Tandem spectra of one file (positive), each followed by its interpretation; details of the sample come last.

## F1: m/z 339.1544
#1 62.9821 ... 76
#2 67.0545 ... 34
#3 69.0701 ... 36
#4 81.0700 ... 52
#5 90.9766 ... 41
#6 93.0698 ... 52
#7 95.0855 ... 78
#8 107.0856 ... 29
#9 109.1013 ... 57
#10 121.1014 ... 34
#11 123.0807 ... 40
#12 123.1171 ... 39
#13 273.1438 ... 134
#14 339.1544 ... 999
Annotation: Low-mass fragments fit 123.1171 C9H15+, 121.1014 C9H13+, 109.1013 C8H13+, 107.0856 C8H11+, 95.0855 C7H11+, 93.0698 C7H9+, 81.0700 C6H9+, 69.0701 C5H9+, 67.0545 C5H7+. tR 4.8 min.

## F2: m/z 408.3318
#1 57.0704 ... 89 <C4H9+>
#2 69.0702 ... 103 <C5H9+>
#3 81.0700 ... 100 <C6H9+>
#4 83.0856 ... 121 <C6H11+>
#5 85.0649 ... 84 <C5H9O+>
#6 89.0597 ... 523
#7 95.0855 ... 112 <C7H11+>
#8 97.1012 ... 100 <C7H13+>
#9 109.1014 ... 86 <C8H13+>
#10 133.0861 ... 301
#11 195.1231 ... 999 <C8H19O5+>
#12 197.1904 ... 91 <C13H25O+>
#13 355.2840 ... 177 <C21H39O4+ (loss of 2 H2O + NH3)>
#14 373.2947 ... 89 <C21H41O5+ (loss of H2O + NH3)>
Annotation: C21H46NO6+; most likely C21H42O6 as [M+NH4]+. No structure assigned. Confidence 0.89. tR 4.8 min.

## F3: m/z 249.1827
#1 57.0703 ... 40 <C4H9+>
#2 79.0544 ... 70 <C6H7+>
#3 81.0700 ... 226 <C6H9+>
#4 85.0648 ... 68 <C5H9O+>
#5 95.0855 ... 42 <C7H11+>
#6 107.0855 ... 52 <C8H11+>
#7 109.1013 ... 85 <C8H13+>
#8 121.1014 ... 41 <C9H13+>
#9 135.0807 ... 38
#10 135.1171 ... 50 <C10H15+>
#11 165.0909 ... 104
#12 170.0560 ... 36
#13 175.1483 ... 43 <C13H19+ (loss of CH7NaO2)>
#14 249.1825 ... 999 <C14H26NaO2+ (precursor)>
Annotation: C14H26NaO2+; most likely C14H26O2 as [M+Na]+. No structure assigned. This ion alone may not settle the call. Confidence 0.89. tR 4.8 min.

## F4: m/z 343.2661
#1 57.0704 ... 118 <C4H9+>
#2 67.0545 ... 210 <C5H7+>
#3 69.0702 ... 189 <C5H9+>
#4 71.0857 ... 114 <C5H11+>
#5 77.0055 ... 326 <C2H5OS+>
#6 81.0700 ... 323 <C6H9+>
#7 83.0856 ... 143 <C6H11+>
#8 95.0159 ... 999 <C2H7O2S+>
#9 95.0855 ... 396 <C7H11+>
#10 97.1012 ... 164 <C7H13+>
#11 109.1013 ... 272 <C8H13+>
#12 123.1169 ... 114 <C9H15+>
#13 325.2554 ... 623 <C20H37OS+ (loss of H2O)>
#14 326.2583 ... 116
Annotation: Ion formula probably C20H39O2S+. Confidence 0.62. tR 4.8 min.
Possible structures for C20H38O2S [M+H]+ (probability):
  CCCCCC=CCC=CCCCCCCCCS(=O)CCO (in silico), p=0.16
  none of these, p=0.84

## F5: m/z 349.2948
#1 55.0547 ... 121 <C4H7+>
#2 57.0703 ... 178 <C4H9+>
#3 69.0701 ... 337 <C5H9+>
#4 81.0700 ... 84 <C6H9+>
#5 83.0856 ... 226 <C6H11+>
#6 89.0597 ... 815
#7 95.0856 ... 114 <C7H11+>
#8 97.1012 ... 333 <C7H13+>
#9 109.1011 ... 87 <C8H13+>
#10 111.1169 ... 246 <C8H15+>
#11 125.1327 ... 100 <C9H17+>
#12 133.0861 ... 165
#13 151.0965 ... 999 <C6H15O4+>
#14 183.1746 ... 133 <C12H23O+>
Annotation: [M+H]+ of C19H40O5; a weak lead is 2-[2-[2-(2-undecoxyethoxy)ethoxy]ethoxy]ethanol, CCCCCCCCCCCOCCOCCOCCOCCO or something close to it. Confidence 0.51. tR 4.9 min.

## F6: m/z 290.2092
#1 57.0702 ... 89 <C4H9+>
#2 69.0701 ... 116 <C5H9+>
#3 81.0700 ... 82 <C6H9+>
#4 83.0855 ... 103 <C6H11+>
#5 95.0854 ... 110 <C7H11+>
#6 97.1011 ... 95 <C7H13+>
#7 99.0804 ... 79 <C6H11O+>
#8 107.0854 ... 76 <C8H11+>
#9 121.1012 ... 76 <C9H13+>
#10 123.0804 ... 102
#11 169.0859 ... 98
#12 249.1823 ... 243 <C14H26NaO2+ (loss of C2H3N)>
#13 273.1846 ... 115
#14 290.2086 ... 999 <C16H29NNaO2+ (precursor)>
Annotation: Ion formula probably C16H29NNaO2+. This ion alone may not settle the call. Confidence 0.84. tR 4.9 min.

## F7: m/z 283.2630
#1 57.0703 ... 443 <C4H9+>
#2 67.0545 ... 560 <C5H7+>
#3 69.0702 ... 691 <C5H9+>
#4 80.9479 ... 382
#5 81.0700 ... 794 <C6H9+>
#6 83.0856 ... 700 <C6H11+>
#7 85.0648 ... 392 <C5H9O+>
#8 95.0855 ... 999 <C7H11+>
#9 97.1012 ... 427 <C7H13+>
#10 109.1013 ... 674 <C8H13+>
#11 121.1013 ... 420 <C9H13+>
#12 123.1169 ... 383 <C9H15+>
#13 267.1952 ... 423
#14 283.2632 ... 561 <C18H35O2+ (precursor)>
Annotation: C18H35O2+; most likely C18H34O2 as [M+H]+. No structure assigned. Confidence 0.78. tR 4.9 min.

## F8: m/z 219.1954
#1 55.0547 ... 390 <C4H7+>
#2 57.0340 ... 364 <C3H5O+>
#3 57.0703 ... 521 <C4H9+>
#4 82.9450 ... 217
#5 83.0856 ... 159 <C6H11+>
#6 89.0597 ... 999
#7 90.9766 ... 635
#8 101.0961 ... 261 <C6H13O+>
#9 105.0336 ... 795
#10 107.0703 ... 165 <C4H11O3+>
#11 121.0650 ... 102
#12 123.0242 ... 446
#13 161.1322 ... 91
#14 163.0753 ... 306
Annotation: Tentatively 1-[2-(2-butoxyethoxy)ethoxy]butane, CCCCOCCOCCOCCCC (C12H26O3, [M+H]+). Class: Organooxygen compounds. Confidence 0.62. tR 4.9 min.
Possible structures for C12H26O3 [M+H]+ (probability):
  1-[2-(2-butoxyethoxy)ethoxy]butane, CCCCOCCOCCOCCCC, p=0.62
  none of these, p=0.38

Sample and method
Sample metadata: blank or medium control
